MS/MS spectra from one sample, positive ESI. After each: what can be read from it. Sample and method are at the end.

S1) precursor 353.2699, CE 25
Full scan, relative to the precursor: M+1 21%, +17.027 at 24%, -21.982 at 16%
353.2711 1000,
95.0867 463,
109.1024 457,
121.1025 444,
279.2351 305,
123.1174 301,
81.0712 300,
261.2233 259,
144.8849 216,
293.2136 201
Tentatively the lipid MG 18:3 (C21H36O4, [M+H]+). Retention time: 5.4 min.
Peak formulas, by exact mass: 353.2711 C21H37O4+ (precursor); 293.2136 C18H29O3+ loss of C3H8O; 279.2351 C18H31O2+ loss of C3H6O2; 261.2233 C18H29O+ loss of C3H8O3; 123.1174 C9H15+; 121.1025 C9H13+; 109.1024 C8H13+; 95.0867 C7H11+; 81.0712 C6H9+

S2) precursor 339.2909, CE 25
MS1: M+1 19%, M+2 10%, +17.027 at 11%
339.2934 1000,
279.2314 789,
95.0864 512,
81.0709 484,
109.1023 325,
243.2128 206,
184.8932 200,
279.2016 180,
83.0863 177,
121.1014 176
Composition C21H39O3+; not identified further. Retention time: 5.4 min.

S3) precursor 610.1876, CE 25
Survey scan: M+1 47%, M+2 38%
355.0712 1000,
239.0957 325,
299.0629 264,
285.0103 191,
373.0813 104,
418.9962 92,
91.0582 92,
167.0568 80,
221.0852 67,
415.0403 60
Reads as siloxane background ion. Retention time: 5.4 min.

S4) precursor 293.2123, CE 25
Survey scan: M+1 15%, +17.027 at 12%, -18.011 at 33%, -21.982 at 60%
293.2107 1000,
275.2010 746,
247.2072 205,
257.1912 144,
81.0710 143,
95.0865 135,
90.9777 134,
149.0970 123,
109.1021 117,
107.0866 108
Precursor loses 2 H2O to 257.1912, CH2O2 to 247.2072. Small ions: 149.0970 C10H13O+, 109.1021 C8H13+, 107.0866 C8H11+, 95.0865 C7H11+, 81.0710 C6H9+. Retention time: 5.4 min.

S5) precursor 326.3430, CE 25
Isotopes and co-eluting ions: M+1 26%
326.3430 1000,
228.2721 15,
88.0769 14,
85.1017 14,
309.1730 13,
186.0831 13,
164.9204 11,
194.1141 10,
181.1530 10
Composition C21H44NO+; not identified further. A better scan would help confirm this. Retention time: 5.4 min.

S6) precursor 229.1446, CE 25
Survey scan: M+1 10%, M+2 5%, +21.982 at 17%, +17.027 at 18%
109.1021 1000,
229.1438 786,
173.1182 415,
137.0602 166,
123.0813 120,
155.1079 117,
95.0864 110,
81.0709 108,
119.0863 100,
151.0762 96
Tentative formulas, best first: C12H21O4+ (score 0.83, explains 87%). The first would be C12H20O4 as [M+H]+. Under C12H21O4+: main product ions: 173.1182 C9H17O3+, 155.1079 C9H15O2+, 151.0762 C9H11O2+, 123.0813 C8H11O+, 119.0863 C9H11+, 109.1021 C8H13+, 95.0864 C7H11+, 81.0709 C6H9+. Retention time: 5.4 min.

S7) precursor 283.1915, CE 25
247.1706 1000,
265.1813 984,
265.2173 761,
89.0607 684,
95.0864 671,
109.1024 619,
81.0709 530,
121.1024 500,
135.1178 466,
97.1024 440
Likely formula C16H26O4 ([M+H]+, ion C16H27O4+). The spectrum may be mixed. Retention time: 5.4 min.
Peak formulas, by exact mass: 265.1813 C16H25O3+ loss of H2O; 247.1706 C16H23O2+ loss of 2 H2O; 135.1178 C10H15+; 121.1024 C9H13+; 109.1024 C8H13+; 97.1024 C7H13+; 95.0864 C7H11+; 81.0709 C6H9+

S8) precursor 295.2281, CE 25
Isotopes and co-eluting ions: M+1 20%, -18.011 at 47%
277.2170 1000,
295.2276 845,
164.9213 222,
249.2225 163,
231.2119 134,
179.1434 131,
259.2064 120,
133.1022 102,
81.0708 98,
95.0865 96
Composition C18H31O3+; not identified further. Retention time: 5.4 min.

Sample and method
Species: Mus musculus
Acquired on: Thermo Q Exactive Plus Orbitrap
This injection: treatment: normal diet; method: positive mode, reversed phase C18; genotype: wild type; time: 16 weeks; material: liver; chromatography: Reversed phase; ACQUITY UPLC CSH C18 (100 x 2.1mm,1.7um)
Project: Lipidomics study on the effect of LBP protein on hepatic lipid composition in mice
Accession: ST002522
